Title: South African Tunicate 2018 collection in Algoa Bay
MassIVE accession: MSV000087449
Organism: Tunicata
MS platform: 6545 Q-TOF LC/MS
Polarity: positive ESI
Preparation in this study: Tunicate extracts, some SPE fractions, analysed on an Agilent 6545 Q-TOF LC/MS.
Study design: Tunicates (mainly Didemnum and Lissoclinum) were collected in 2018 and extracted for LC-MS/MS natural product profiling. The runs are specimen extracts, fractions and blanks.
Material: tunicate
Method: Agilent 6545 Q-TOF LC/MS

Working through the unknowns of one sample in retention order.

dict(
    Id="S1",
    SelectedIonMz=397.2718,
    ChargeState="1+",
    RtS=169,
    peakList=[(53.038, 6), (55.054, 6, "C4H7+"), (57.033, 17, "C3H5O+"), (57.070, 40, "C4H9+"), (71.086, 5, "C5H11+"), (75.043, 8), (80.973, 38, "H2O3P+"), (87.092, 4), (98.984, 100, "H4O4P+"), (107.047, 4), (121.064, 4, "C8H9O+"), (128.062, 6), (136.878, 5)]
)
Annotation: A weak lead: LPA O-16:0, C19H41O6P, [M+H]+.

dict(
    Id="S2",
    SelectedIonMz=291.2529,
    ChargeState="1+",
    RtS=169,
    peakList=[(51.023, 15, "C4H3+"), (55.017, 52, "C3H3O+"), (55.054, 17, "C4H7+"), (57.070, 95, "C4H9+"), (58.073, 17), (59.049, 8, "C3H7O+"), (67.054, 30, "C5H7+"), (77.039, 59, "C6H5+"), (78.047, 18, "C6H6+•"), (79.054, 100, "C6H7+"), (80.974, 28), (91.057, 20), (93.069, 53, "C7H9+"), (94.073, 6), (108.052, 25), (115.055, 6), (119.084, 7), (133.062, 12), (141.069, 25), (148.033, 6), (155.879, 16), (156.089, 15), (157.103, 17), (166.072, 22), (167.084, 15), (170.079, 30), (184.033, 23), (195.116, 6), (197.070, 14), (199.060, 7), (210.138, 11), (215.085, 4)]
)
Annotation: Tentative composition C16H35O4+.
Structure candidates for C16H34O4 [M+H]+, most likely first: 4-(1-hydroxyoctan-4-ylperoxy)octan-1-ol, CCCCC(CCCO)OOC(CCCC)CCCO (18%) | 5-(8-hydroxyoctan-4-ylperoxy)octan-1-ol, CCCC(CCCCO)OOC(CCC)CCCCO (17%) | Luperox 101, CC(C)(C)OOC(C)(C)CCC(C)(C)OOC(C)(C)C (10%) | none of these (55%)

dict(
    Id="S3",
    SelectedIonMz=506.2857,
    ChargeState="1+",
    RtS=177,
    peakList=[(88.039, 5, "C3H6NO2+"), (120.965, 6), (161.095, 4), (184.076, 5, "C12H10NO+"), (339.286, 5, "C19H40NaO3+"), (401.241, 34, "C19H39NaO5P+"), (402.247, 9), (419.254, 100), (420.254, 28), (421.258, 11), (476.260, 11), (477.268, 5), (506.285, 77, "C22H46NNaO8P+ precursor")]
)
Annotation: Likely the lipid LPS O-16:0 (C22H46NO8P, [M+Na]+).

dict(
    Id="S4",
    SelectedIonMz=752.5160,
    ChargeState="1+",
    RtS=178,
    peakList=[(57.069, 3, "C4H9+"), (87.043, 4, "C4H7O2+"), (89.060, 34, "C4H9O2+"), (99.044, 4, "C5H7O2+"), (131.070, 7, "C6H11O3+"), (133.085, 36, "C6H13O3+"), (134.087, 6), (165.093, 4), (168.109, 3), (175.096, 4, "C8H15O4+"), (177.111, 24, "C8H17O4+"), (191.105, 6), (193.124, 5), (211.128, 3), (221.138, 11, "C10H21O5+"), (228.105, 3), (231.179, 3), (233.192, 9), (259.207, 4, "C18H27O+"), (265.164, 5, "C12H25O6+"), (271.276, 4), (277.216, 10, "C18H29O2+"), (307.172, 4), (309.189, 5), (321.243, 6, "C20H33O3+"), (351.251, 3, "C21H35O4+"), (439.241, 3), (461.114, 3), (530.263, 3), (583.088, 3), (604.406, 3, "C31H58NO10+"), (621.440, 3), (692.467, 3), (735.487, 31, "C38H71O13+ (loss of NH3)"), (736.490, 21), (752.515, 100, "C38H74NO13+ precursor")]
)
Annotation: C38H74NO13+; most likely C38H70O13 as [M+NH4]+. No structure assigned.
Structure candidates for C38H70O13 [M+NH4]+, most likely first: CC(C)(C)CC(C)(C)c1ccc(OCCOCCOCCOCCOCCOCCOCCOCCOCCOCCOCCOCCO)cc1 (48%) | CCCCCCCCc1ccc(OCCOCCOCCOCCOCCOCCOCCOCCOCCOCCOCCOCCO)cc1 (7%) | none of these (45%)

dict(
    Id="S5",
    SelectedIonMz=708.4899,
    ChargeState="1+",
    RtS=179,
    peakList=[(57.070, 17, "C4H9+"), (87.044, 8, "C4H7O2+"), (89.059, 39, "C4H9O2+"), (131.070, 13, "C6H11O3+"), (133.085, 46, "C6H13O3+"), (139.073, 2), (147.081, 4, "C10H11O+"), (163.113, 2), (165.090, 7), (167.105, 4), (175.097, 6, "C8H15O4+"), (176.099, 2), (177.111, 25, "C8H17O4+"), (184.072, 2), (191.107, 2, "C12H15O2+"), (211.134, 4, "C12H19O3+"), (219.121, 3), (221.141, 3), (233.189, 6, "C16H25O+"), (235.132, 3, "C14H19O3+"), (255.159, 2, "C14H23O4+"), (265.166, 4), (277.215, 16, "C18H29O2+"), (278.217, 2), (303.232, 4, "C20H31O2+"), (309.188, 11), (321.242, 6, "C20H33O3+"), (331.060, 2), (351.199, 2, "C16H31O8+"), (559.387, 2), (579.334, 6, "C28H51O12+"), (676.237, 2), (691.461, 32, "C36H67O12+ (loss of NH3)"), (692.467, 16), (693.469, 5), (708.488, 100, "C36H70NO12+ precursor")]
)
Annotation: Tentative composition C36H70NO12+. A better scan would help confirm this.

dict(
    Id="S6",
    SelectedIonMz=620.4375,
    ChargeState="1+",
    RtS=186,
    peakList=[(57.070, 20, "C4H9+"), (87.044, 13, "C4H7O2+"), (89.059, 100, "C4H9O2+"), (121.065, 6, "C8H9O+"), (131.068, 12), (133.085, 90, "C6H13O3+"), (134.089, 11), (165.090, 10), (175.096, 8, "C8H15O4+"), (177.111, 28, "C8H17O4+"), (178.115, 6), (184.073, 7), (191.108, 4), (209.116, 8), (210.118, 4), (221.137, 18), (233.189, 11, "C16H25O+"), (275.234, 5), (277.215, 30, "C18H29O2+"), (278.218, 6), (321.241, 17, "C20H33O3+"), (322.249, 4), (491.284, 16, "C24H43O10+"), (492.287, 6), (560.382, 5, "C29H54NO9+ (loss of C3H8O)"), (603.409, 65, "C32H59O10+ (loss of NH3)"), (604.411, 46), (605.417, 12), (620.436, 79, "C32H62NO10+ precursor")]
)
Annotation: [M+NH4]+ of C32H58O10; best candidate, uncertain: Igepal CA, CC(C)(C)CC(C)(C)c1ccc(OCCOCCOCCOCCOCCOCCOCCOCCOCCO)cc1. Class: Benzene and substituted derivatives.
Structure candidates for C32H58O10 [M+NH4]+, most likely first: Igepal CA, CC(C)(C)CC(C)(C)c1ccc(OCCOCCOCCOCCOCCOCCOCCOCCOCCO)cc1 (63%) | CCCCCCCCc1ccc(OCCOCCOCCOCCOCCOCCOCCOCCOCCO)cc1 (6%) | none of these (31%)

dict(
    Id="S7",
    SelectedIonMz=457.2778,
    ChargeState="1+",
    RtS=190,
    peakList=[(55.054, 43, "C4H7+"), (57.070, 40, "C4H9+"), (72.043, 16), (81.033, 13, "C5H5O+"), (81.071, 19), (83.049, 11, "C5H7O+"), (83.086, 20, "C6H11+"), (89.059, 35, "C4H9O2+"), (91.055, 16, "C7H7+"), (98.984, 19), (101.061, 21, "C5H9O2+"), (121.101, 29, "C9H13+"), (122.103, 21), (123.115, 15), (129.052, 17, "C4H10NaO3+"), (136.921, 30), (138.053, 22), (143.085, 21, "C11H11+"), (149.096, 20, "C10H13O+"), (151.146, 15), (159.116, 14, "C12H15+"), (164.152, 14), (185.135, 12), (188.081, 16), (231.198, 13), (246.213, 15), (247.227, 17, "C14H31O3+"), (248.109, 12), (299.259, 16, "C18H35O3+"), (301.274, 15, "C18H37O3+"), (314.167, 12), (318.264, 13), (319.283, 45, "C18H39O4+"), (366.243, 15), (399.237, 16), (457.276, 100, "C22H42NaO8+ precursor")]
)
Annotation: [M+Na]+ of C22H42O8, probably Bis[2-(2-butoxyethoxy)ethyl] hexandioate, CCCCOCCOCCOC(=O)CCCCC(=O)OCCOCCOCCCC. A better scan would help confirm this.
Structure candidates for C22H42O8 [M+Na]+, most likely first: Bis[2-(2-butoxyethoxy)ethyl] hexandioate, CCCCOCCOCCOC(=O)CCCCC(=O)OCCOCCOCCCC (74%) | none of these (26%)

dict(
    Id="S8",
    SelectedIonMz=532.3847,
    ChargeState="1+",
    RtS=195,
    peakList=[(51.024, 7), (57.070, 64, "C4H9+"), (58.074, 7), (59.049, 7, "C3H7O+"), (68.057, 7), (73.028, 7, "C3H5O2+"), (81.071, 6, "C6H9+"), (82.025, 5), (89.060, 100), (95.083, 4), (102.047, 8), (103.037, 11), (117.091, 5, "C6H13O2+"), (119.084, 5), (120.968, 6), (121.064, 28, "C8H9O+"), (122.067, 5), (133.086, 10), (133.098, 7), (144.077, 4), (147.080, 13, "C10H11O+"), (148.042, 7), (152.068, 5), (159.120, 7), (161.132, 5, "C12H17+"), (179.069, 4), (190.165, 5), (221.134, 7), (227.074, 6), (233.189, 9, "C16H25O+"), (277.221, 5), (325.177, 7), (325.276, 4), (355.191, 5), (452.298, 6, "C25H42NO6+ (loss of C3H12O2)")]
)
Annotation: C28H54NO8+; most likely C28H50O8 as [M+NH4]+. No structure assigned.
Structure candidates for C28H50O8 [M+NH4]+, most likely first: CC(C)(C)CC(C)(C)c1ccc(OCCOCCOCCOCCOCCOCCOCCO)cc1 (38%) | CCCCCCCCc1ccc(OCCOCCOCCOCCOCCOCCOCCO)cc1 (5%) | none of these (57%)

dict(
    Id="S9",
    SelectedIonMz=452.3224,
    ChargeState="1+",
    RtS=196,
    peakList=[(55.054, 8, "C4H7+"), (57.070, 5, "C4H9+"), (73.064, 8, "C4H9O+"), (89.060, 100, "C4H9O2+"), (101.095, 16, "C6H13O+"), (107.069, 7, "C4H11O3+"), (111.043, 20), (133.085, 5, "C6H13O3+"), (145.122, 94, "C8H17O2+"), (146.126, 10), (149.096, 6, "C10H13O+"), (155.070, 70, "C8H11O3+"), (157.086, 17, "C8H13O3+"), (163.132, 91, "C8H19O3+"), (164.135, 8), (173.081, 9, "C8H13O4+"), (199.097, 7, "C10H15O4+"), (201.113, 4, "C10H17O4+"), (217.107, 36, "C10H17O5+"), (218.110, 8), (255.160, 13), (261.134, 10), (273.169, 12), (317.194, 38), (318.202, 9)]
)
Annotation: [M+NH4]+ of C22H42O8; best candidate, uncertain: Bis[2-(2-butoxyethoxy)ethyl] hexandioate, CCCCOCCOCCOC(=O)CCCCC(=O)OCCOCCOCCCC.
Structure candidates for C22H42O8 [M+NH4]+, most likely first: Bis[2-(2-butoxyethoxy)ethyl] hexandioate, CCCCOCCOCCOC(=O)CCCCC(=O)OCCOCCOCCCC (69%) | none of these (31%)

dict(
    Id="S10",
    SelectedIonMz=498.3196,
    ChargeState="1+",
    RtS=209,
    peakList=[(57.033, 9, "C3H5O+"), (57.070, 27, "C4H9+"), (60.044, 16, "C2H6NO+"), (71.086, 29, "C5H11+"), (75.043, 77, "C3H7O2+"), (76.048, 4), (83.086, 6, "C6H11+"), (85.101, 20, "C6H13+"), (88.039, 26, "C3H6NO2+"), (97.100, 4, "C7H13+"), (98.984, 24, "H4O4P+"), (102.055, 7, "C4H8NO2+"), (106.050, 100, "C3H8NO3+"), (111.117, 5, "C8H15+"), (113.133, 9, "C8H17+"), (155.011, 21, "C3H8O5P+"), (173.021, 17, "C3H10O6P+"), (175.104, 4), (313.310, 15, "C20H41O2+"), (359.257, 5), (393.276, 16, "C20H42O5P+"), (411.287, 14, "C20H44O6P+ (loss of C3H5NO2)"), (412.289, 11), (463.281, 12, "C23H44O7P+ (loss of H2O + NH3)")]
)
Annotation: A weak lead: LPS O-17:0, C23H48NO8P, [M+H]+.

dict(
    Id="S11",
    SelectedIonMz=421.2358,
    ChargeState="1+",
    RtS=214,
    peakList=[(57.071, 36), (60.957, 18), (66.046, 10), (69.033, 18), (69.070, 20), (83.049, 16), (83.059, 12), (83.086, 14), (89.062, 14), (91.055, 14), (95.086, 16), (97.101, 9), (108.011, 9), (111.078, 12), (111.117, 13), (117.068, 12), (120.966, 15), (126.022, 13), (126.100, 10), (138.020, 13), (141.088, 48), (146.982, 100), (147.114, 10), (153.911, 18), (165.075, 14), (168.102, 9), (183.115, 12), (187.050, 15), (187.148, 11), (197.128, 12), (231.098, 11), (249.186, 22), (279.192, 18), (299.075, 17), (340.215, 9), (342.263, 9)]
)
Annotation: Low-mass fragments fit 111.117 C8H15+, 97.101 C7H13+, 91.055 C7H7+, 83.086 C6H11+, 69.070 C5H9+.

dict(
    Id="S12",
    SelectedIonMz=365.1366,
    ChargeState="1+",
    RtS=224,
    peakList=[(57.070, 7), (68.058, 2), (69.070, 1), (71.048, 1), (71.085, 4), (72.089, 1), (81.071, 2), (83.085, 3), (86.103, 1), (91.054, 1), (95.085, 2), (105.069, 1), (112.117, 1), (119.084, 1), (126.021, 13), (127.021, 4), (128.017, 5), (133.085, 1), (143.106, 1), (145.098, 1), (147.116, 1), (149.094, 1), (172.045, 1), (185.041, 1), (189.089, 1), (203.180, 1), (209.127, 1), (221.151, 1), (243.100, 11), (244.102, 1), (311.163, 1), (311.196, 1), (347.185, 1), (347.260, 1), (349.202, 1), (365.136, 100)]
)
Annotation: Tentative composition C20H22NaO5+.

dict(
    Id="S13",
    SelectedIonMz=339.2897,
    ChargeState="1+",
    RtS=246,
    peakList=[(55.019, 5, "C3H3O+"), (55.055, 100, "C4H7+"), (57.034, 23, "C3H5O+"), (57.069, 13, "C4H9+"), (67.054, 22, "C5H7+"), (69.070, 16, "C5H9+"), (77.039, 18, "C6H5+"), (79.054, 17, "C6H7+"), (81.069, 12, "C6H9+"), (91.054, 31, "C7H7+"), (92.056, 6), (94.073, 5), (105.070, 9, "C8H9+"), (115.053, 4), (128.062, 7), (129.069, 9, "C10H9+"), (131.086, 4, "C10H11+"), (141.069, 6), (143.083, 4), (155.083, 4), (165.068, 5)]
)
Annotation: C21H39O3+; most likely C21H38O3 as [M+H]+. No structure assigned.
Structure candidates for C21H38O3 [M+H]+, most likely first: Glycidyl oleate, CCCCCCCCC=CCCCCCCCC(=O)OCC1CO1 (28%) | none of these (72%)

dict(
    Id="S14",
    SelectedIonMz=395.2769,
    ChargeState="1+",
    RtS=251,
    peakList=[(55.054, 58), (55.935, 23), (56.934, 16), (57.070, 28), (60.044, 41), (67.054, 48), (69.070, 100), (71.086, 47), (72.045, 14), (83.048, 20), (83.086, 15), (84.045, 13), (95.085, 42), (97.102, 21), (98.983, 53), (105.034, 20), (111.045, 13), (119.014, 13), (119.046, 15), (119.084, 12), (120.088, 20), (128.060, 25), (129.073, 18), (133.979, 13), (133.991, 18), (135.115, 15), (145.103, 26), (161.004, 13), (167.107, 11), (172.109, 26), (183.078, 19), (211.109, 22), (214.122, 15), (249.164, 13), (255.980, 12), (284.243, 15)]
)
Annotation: Low-mass fragments fit 97.102 C7H13+, 95.085 C7H11+, 84.045 C4H6NO+, 83.086 C6H11+, 72.045 C3H6NO+, 71.086 C5H11+, 69.070 C5H9+, 67.054 C5H7+, 60.044 C2H6NO+, 57.070 C4H9+, 55.054 C4H7+.

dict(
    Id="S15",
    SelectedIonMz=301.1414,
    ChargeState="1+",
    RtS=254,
    peakList=[(55.018, 4, "C3H3O+"), (55.055, 5, "C4H7+"), (57.070, 100, "C4H9+"), (58.072, 7), (67.054, 5, "C5H7+"), (69.070, 10, "C5H9+"), (71.049, 6, "C4H7O+"), (81.070, 6, "C6H9+"), (85.065, 16, "C5H9O+"), (91.053, 5, "C7H7+"), (93.070, 10, "C7H9+"), (95.085, 5, "C7H11+"), (105.068, 7), (107.085, 12, "C8H11+"), (119.084, 4), (121.099, 6)]
)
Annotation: C16H22NaO4+; most likely C16H22O4 as [M+Na]+. No structure assigned.

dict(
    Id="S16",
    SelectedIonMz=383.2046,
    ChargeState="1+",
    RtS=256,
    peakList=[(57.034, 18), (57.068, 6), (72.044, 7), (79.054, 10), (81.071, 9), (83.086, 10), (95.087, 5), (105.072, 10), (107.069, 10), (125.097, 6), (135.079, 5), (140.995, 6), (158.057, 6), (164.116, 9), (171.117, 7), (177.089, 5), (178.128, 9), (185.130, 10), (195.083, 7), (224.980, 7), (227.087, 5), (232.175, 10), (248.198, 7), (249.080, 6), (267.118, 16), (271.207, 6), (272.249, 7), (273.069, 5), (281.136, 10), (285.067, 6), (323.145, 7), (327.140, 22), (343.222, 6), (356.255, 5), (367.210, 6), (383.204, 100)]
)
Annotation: [M+Na]+ of C18H32O7; best candidate, uncertain: Tributyl citrate, CCCCOC(=O)CC(O)(CC(=O)OCCCC)C(=O)OCCCC.
